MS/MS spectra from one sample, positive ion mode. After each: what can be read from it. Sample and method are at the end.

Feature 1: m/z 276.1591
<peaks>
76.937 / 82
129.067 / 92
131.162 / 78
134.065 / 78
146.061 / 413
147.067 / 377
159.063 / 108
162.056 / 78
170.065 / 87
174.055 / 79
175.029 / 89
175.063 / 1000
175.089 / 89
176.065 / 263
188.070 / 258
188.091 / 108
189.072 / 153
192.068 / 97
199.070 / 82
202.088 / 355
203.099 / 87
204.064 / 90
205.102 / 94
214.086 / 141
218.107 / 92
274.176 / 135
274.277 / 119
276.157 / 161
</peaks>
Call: C16H22NO3+; most likely C16H21NO3 as [M+H]+. No structure assigned. Estimated probability 0.87. Retention 662 s.
Structure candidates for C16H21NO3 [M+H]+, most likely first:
3-hydroxy-2-(7-hydroxyheptyl)-1H-quinolin-4-one, OCCCCCCCc1nc2ccccc2c(O)c1O (in silico) (0.11)
other (0.89)
Peak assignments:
m/z 146.061 C9H8NO+
m/z 162.056 C9H8NO2+
m/z 174.055 C10H8NO2+
m/z 188.070 C11H10NO2+
m/z 202.088 C12H12NO2+
m/z 204.064 C11H10NO3+
m/z 205.102 C16H13+
m/z 214.086 C13H12NO2+
m/z 276.157 C16H22NO3+ precursor

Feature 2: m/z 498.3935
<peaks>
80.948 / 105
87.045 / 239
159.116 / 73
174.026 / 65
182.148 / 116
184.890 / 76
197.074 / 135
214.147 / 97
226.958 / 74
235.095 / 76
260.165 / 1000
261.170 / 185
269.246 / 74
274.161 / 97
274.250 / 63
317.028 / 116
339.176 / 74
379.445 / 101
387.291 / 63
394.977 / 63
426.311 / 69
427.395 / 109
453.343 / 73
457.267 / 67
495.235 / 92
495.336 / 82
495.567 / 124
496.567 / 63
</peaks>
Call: Ion formula probably C32H52NO3+. Estimated probability 0.84. Retention 690 s.
Peak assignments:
m/z 87.045 C4H7O2+
m/z 159.116 C12H15+
m/z 260.165 C16H22NO2+
m/z 269.246 C17H33O2+
m/z 387.291 C25H39O3+
m/z 427.395 C30H51O+

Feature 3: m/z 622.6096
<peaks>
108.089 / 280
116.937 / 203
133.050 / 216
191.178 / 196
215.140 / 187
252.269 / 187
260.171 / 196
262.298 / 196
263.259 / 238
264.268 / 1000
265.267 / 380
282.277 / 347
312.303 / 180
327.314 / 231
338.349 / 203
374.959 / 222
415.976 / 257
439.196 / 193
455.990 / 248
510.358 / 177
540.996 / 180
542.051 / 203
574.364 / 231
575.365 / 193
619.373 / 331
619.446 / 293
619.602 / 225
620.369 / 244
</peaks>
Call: Ion formula probably C40H80NO3+. A better scan would help confirm this. Much of the strong signal is not assigned to this ion. Retention 697 s.

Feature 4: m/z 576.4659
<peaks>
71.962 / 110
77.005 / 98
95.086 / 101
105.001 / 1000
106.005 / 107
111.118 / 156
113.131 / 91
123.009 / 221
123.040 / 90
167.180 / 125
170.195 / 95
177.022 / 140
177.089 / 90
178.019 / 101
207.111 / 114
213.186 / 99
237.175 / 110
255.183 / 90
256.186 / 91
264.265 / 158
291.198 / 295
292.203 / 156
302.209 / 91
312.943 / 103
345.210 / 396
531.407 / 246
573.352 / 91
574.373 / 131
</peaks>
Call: Ion formula probably C32H66NO5S+. Estimated probability 0.78. Retention 655 s.
Peak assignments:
m/z 77.005 C2H5OS+
m/z 95.086 C7H11+
m/z 105.001 C3H5O2S+
m/z 113.131 C8H17+
m/z 167.180 C12H23+
m/z 177.022 C6H9O4S+
m/z 213.186 C13H25O2+
m/z 291.198 C15H31O3S+
m/z 531.407 C30H59O5S+

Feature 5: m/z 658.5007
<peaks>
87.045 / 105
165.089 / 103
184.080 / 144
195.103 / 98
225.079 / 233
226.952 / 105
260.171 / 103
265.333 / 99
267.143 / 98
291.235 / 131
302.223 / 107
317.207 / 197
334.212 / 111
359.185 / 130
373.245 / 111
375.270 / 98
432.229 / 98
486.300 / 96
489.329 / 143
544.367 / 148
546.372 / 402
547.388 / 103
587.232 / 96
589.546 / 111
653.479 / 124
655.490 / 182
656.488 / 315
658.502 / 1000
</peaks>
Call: Ion formula probably C38H69NNaO6+. This ion alone may not settle the call. Retention 681 s.

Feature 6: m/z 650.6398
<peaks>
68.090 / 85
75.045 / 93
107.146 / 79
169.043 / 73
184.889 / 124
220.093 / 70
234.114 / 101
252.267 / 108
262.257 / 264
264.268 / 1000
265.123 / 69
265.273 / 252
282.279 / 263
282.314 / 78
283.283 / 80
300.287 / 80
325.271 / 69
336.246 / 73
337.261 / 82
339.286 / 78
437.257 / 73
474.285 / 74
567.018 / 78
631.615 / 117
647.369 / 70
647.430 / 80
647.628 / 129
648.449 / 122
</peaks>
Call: Ion formula probably C42H84NO3+. A better scan would help confirm this. Estimated probability 0.80. Retention 683 s.
Peak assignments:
m/z 75.045 C3H7O2+
m/z 252.267 C17H34N+
m/z 264.268 C18H34N+
m/z 282.279 C18H36NO+
m/z 282.314 C19H40N+

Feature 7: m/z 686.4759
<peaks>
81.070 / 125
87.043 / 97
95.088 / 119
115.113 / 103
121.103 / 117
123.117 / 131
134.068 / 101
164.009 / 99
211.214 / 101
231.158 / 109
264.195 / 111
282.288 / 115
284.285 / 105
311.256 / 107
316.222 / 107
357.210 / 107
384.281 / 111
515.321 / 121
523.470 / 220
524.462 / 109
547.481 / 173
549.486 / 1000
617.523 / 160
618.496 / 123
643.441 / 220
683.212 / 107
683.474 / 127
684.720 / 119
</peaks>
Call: A weak lead: PE 30:0, C35H70NO8P, [M+Na]+. This ion alone may not settle the call. Estimated probability 0.69. Retention 636 s.
Peak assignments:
m/z 81.070 C6H9+
m/z 87.043 C4H7O2+
m/z 115.113 C7H15O+
m/z 123.117 C9H15+
m/z 164.009 C2H8NNaO4P+
m/z 231.158 C12H23O4+
m/z 549.486 C33H66NaO4+

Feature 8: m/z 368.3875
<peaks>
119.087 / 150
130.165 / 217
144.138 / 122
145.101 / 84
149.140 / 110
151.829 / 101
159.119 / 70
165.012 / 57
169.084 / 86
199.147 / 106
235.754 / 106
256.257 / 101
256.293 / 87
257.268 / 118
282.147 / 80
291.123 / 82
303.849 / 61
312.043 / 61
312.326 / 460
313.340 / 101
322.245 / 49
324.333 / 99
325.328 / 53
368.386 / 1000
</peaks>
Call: Ion formula probably C24H50NO+. A better scan would help confirm this. Retention 661 s.

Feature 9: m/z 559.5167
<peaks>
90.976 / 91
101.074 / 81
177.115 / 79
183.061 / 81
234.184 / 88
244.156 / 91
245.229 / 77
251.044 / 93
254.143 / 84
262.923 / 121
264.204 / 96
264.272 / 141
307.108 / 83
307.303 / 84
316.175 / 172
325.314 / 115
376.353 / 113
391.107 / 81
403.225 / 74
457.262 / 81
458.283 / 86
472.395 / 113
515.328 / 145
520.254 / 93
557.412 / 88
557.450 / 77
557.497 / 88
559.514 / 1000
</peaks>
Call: Ion formula probably C34H68N2NaO2+. This ion alone may not settle the call. Retention 662 s.

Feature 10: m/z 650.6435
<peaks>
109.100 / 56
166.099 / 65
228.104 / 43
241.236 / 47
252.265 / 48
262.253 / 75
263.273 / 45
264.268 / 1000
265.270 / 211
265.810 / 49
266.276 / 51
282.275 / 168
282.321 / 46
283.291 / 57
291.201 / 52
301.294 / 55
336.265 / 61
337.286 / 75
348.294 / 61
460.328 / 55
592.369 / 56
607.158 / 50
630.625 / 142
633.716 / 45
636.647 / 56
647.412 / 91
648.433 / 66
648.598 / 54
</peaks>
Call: Likely the lipid Cer 42:1;O2 (C42H83NO3, [M+H]+). Estimated probability 0.75. Retention 639 s.
Peak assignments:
m/z 262.253 C18H32N+
m/z 263.273 C19H35+
m/z 264.268 C18H34N+

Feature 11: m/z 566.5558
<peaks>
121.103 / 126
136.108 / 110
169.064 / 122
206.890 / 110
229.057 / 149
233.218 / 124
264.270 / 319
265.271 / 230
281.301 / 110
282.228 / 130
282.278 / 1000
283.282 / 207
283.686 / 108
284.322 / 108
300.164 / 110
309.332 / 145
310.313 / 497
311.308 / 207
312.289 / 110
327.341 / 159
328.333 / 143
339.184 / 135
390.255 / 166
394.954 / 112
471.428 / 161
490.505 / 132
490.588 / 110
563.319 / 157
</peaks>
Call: Composition C36H72NO3+; not identified further. A better scan would help confirm this. Much of the strong signal is not assigned to this ion. Retention 694 s.

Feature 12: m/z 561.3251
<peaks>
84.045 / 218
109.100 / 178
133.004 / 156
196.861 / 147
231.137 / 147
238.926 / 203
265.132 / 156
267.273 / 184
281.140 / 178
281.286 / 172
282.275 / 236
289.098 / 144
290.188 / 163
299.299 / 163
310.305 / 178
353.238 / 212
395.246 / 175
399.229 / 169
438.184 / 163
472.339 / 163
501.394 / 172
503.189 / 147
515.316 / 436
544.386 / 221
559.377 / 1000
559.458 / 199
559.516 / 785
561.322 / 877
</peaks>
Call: Small ions: 84.045 C4H6NO+. Retention 681 s.

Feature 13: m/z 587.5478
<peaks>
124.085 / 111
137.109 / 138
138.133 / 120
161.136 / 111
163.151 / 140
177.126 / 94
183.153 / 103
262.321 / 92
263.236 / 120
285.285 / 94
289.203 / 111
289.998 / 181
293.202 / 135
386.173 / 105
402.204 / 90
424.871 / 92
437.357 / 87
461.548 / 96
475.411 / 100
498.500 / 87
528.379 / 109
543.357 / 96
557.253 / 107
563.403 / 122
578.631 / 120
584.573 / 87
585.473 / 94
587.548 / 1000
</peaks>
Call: Composition C36H72N2NaO2+; not identified further. This ion alone may not settle the call. Retention 645 s.

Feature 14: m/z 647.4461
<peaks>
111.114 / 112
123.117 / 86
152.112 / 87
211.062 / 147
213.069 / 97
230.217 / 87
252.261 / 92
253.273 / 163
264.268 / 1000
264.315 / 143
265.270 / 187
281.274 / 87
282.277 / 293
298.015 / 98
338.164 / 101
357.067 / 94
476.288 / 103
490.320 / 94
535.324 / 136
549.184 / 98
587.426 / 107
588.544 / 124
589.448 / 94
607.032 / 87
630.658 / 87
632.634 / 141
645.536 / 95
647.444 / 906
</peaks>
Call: Neutral losses: C2H4O2 to 587.426. Small ions: 123.117 C9H15+. Retention 673 s.

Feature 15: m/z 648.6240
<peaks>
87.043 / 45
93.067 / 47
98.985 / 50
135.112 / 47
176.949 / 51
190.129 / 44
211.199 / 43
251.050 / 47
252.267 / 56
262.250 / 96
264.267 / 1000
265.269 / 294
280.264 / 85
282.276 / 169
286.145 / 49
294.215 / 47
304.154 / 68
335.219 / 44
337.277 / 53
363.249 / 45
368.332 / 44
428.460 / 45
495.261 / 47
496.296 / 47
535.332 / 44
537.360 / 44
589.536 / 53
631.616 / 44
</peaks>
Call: A weak lead: Cer 42:2;O2, C42H81NO3, [M+H]+. Estimated probability 0.61. Retention 657 s.
Peak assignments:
m/z 87.043 C4H7O2+
m/z 252.267 C17H34N+
m/z 264.267 C18H34N+
m/z 280.264 C18H34NO+

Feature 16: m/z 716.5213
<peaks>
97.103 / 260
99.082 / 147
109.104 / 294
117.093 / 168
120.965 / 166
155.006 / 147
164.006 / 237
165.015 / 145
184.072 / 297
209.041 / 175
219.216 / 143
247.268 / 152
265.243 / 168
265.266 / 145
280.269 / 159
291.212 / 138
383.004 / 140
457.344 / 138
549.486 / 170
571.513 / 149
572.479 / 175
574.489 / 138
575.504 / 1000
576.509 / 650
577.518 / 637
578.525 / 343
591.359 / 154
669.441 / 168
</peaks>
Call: Composition C39H75NO8P+; not identified further. Retention 693 s.

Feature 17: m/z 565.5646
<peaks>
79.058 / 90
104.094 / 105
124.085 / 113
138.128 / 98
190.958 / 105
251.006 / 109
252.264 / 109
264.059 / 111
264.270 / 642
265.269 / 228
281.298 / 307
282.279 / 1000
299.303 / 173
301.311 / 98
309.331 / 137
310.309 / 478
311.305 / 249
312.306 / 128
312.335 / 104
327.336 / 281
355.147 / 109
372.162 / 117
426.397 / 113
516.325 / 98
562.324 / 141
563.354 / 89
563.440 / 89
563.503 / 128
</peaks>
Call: [M+H]+ of C36H72N2O2; a weak lead is N-[2-(hexadecanoylamino)ethyl]octadecanamide, CCCCCCCCCCCCCCCCCC(=O)NCCNC(=O)CCCCCCCCCCCCCCC or something close to it. A better scan would help confirm this. Estimated probability 0.60. Retention 687 s.
Structure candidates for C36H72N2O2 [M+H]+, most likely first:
N-[2-(hexadecanoylamino)ethyl]octadecanamide, CCCCCCCCCCCCCCCCCC(=O)NCCNC(=O)CCCCCCCCCCCCCCC (0.60)
other (0.40)
Peak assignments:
m/z 138.128 C9H16N+
m/z 264.270 C18H34N+
m/z 282.279 C18H36NO+
m/z 301.311 C19H41O2+
m/z 310.309 C20H40NO+
m/z 311.305 C19H39N2O+
m/z 327.336 C20H43N2O+

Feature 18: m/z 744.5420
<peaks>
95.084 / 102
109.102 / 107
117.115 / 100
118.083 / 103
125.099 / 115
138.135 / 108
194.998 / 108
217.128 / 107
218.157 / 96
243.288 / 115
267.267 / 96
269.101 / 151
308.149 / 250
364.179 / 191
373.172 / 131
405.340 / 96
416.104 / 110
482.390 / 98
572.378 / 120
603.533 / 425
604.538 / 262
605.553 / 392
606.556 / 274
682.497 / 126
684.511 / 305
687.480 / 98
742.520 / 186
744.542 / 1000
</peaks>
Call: Small ions: 109.102 C8H13+. Retention 672 s.

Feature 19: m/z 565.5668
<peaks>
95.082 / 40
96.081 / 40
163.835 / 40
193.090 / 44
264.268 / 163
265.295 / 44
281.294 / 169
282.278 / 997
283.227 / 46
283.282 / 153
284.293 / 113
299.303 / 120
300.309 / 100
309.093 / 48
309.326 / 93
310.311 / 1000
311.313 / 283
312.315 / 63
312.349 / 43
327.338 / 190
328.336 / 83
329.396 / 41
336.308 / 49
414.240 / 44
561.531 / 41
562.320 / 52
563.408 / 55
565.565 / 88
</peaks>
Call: [M+H]+ of C36H72N2O2; probably N-[2-(hexadecanoylamino)ethyl]octadecanamide, CCCCCCCCCCCCCCCCCC(=O)NCCNC(=O)CCCCCCCCCCCCCCC or a near isomer. Estimated probability 0.74. Retention 645 s.
Structure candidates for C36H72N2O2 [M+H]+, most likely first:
N-[2-(hexadecanoylamino)ethyl]octadecanamide, CCCCCCCCCCCCCCCCCC(=O)NCCNC(=O)CCCCCCCCCCCCCCC (0.74)
other (0.26)
Peak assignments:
m/z 96.081 C6H10N+
m/z 264.268 C18H34N+
m/z 281.294 C18H37N2+
m/z 282.278 C18H36NO+
m/z 284.293 C18H38NO+
m/z 309.326 C20H41N2+
m/z 310.311 C20H40NO+
m/z 327.338 C20H43N2O+
m/z 565.565 C36H73N2O2+ precursor

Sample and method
Study organism: Homo sapiens
Acquired on: maXis
Preparation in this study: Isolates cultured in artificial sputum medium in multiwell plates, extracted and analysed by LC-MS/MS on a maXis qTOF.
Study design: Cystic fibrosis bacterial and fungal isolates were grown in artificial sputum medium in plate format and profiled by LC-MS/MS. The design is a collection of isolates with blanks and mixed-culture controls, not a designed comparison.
This injection: material: culture; medium: artificial sputum medium
Project: CF Strains ASM Media
